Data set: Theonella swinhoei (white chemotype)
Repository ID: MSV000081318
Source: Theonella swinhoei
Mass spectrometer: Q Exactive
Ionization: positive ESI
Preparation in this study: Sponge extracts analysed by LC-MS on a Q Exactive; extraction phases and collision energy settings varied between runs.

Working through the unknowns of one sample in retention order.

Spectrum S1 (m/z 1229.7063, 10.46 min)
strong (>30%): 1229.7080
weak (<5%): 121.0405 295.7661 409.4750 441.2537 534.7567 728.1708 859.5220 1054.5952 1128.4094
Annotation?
Best ion formula, uncertain: C54H110NaO28+. Another ion of the same compound would help confirm this.

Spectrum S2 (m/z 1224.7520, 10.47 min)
strong (>30%): 87.0444 [C4H7O2+] 89.0601 [C4H9O2+] 133.0857
medium (5-30%): 131.0705 [C6H11O3+] 177.1118
weak (<5%): 175.0961
What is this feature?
Likely formula C54H110O28 ([M+NH4]+, ion C54H114NO28+). Estimated probability 0.76.
Chance of each structure for C54H110O28 [M+NH4]+: 43% heptacosaethylene glycol, OCCOCCOCCOCCOCCOCCOCCOCCOCCOCCOCCOCCOCCOCCOCCOCCOCCOCCOCCOCCOCCOCCOCCOCCOCCOCCOCCO; 57% other

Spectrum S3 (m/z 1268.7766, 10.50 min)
strong (>30%): 89.0601 [C4H9O2+] 133.0858
medium (5-30%): 90.0634 131.0700 [C6H11O3+] 177.1119 [C8H17O4+]
weak (<5%): 113.0599 [C6H9O2+] 117.0911 [C6H13O2+] 134.0889
Best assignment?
[M+NH4]+ of C56H114O29; best candidate, uncertain: OCCOCCOCCOCCOCCOCCOCCOCCOCCOCCOCCOCCOCCOCCOCCOCCOCCOCCOCCOCCOCCOCCOCCOCCOCCOCCOCCOCCO. Estimated probability 0.51.
Chance of each structure for C56H114O29 [M+NH4]+: 51% OCCOCCOCCOCCOCCOCCOCCOCCOCCOCCOCCOCCOCCOCCOCCOCCOCCOCCOCCOCCOCCOCCOCCOCCOCCOCCOCCOCCO; 49% other

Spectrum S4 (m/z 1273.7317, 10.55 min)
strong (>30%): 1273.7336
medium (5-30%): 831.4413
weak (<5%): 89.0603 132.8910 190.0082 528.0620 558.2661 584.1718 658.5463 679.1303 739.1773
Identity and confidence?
Best ion formula, uncertain: C56H114NaO29+. Another ion of the same compound would help confirm this.

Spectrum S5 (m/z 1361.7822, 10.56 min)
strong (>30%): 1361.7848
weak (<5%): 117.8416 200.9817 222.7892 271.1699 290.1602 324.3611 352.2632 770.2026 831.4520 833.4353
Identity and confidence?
Best ion formula, uncertain: C60H122NaO31+. Another ion of the same compound would help confirm this.

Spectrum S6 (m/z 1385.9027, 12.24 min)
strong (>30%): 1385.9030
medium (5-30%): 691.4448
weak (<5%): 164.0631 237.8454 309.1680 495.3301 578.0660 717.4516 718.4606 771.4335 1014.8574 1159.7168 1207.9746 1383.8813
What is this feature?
Best ion formula, uncertain: C76H130NaO20+.

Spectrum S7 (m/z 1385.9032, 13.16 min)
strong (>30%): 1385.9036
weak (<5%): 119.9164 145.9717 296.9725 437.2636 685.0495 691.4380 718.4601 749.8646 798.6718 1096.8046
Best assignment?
Best ion formula, uncertain: C76H130NaO20+. Another ion of the same compound would help confirm this.

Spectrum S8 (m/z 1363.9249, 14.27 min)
strong (>30%): 95.0858 [C7H11+] 223.1689 263.1992
medium (5-30%): 95.0497 [C6H7O+] 97.0651 [C6H9O+] 99.0806 [C6H11O+] 105.0700 [C8H9+] 107.0856 [C8H11+] 109.1012 [C8H13+] 111.0804 [C7H11O+] 119.0856 [C9H11+] 121.1016 123.0801 125.0961 129.0906 133.1006 135.1163 145.1009 147.1164 149.1322 151.1126 155.1060 159.1165 161.1318 167.1418 173.1323 175.1475 183.1370 187.1111 187.1488 191.1422 205.1581 215.1787 245.1891 319.2644 [C21H35O2+] 1087.1561
What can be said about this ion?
Best ion formula, uncertain: C76H131O20+. Another ion of the same compound would help confirm this. Estimated probability 0.72.
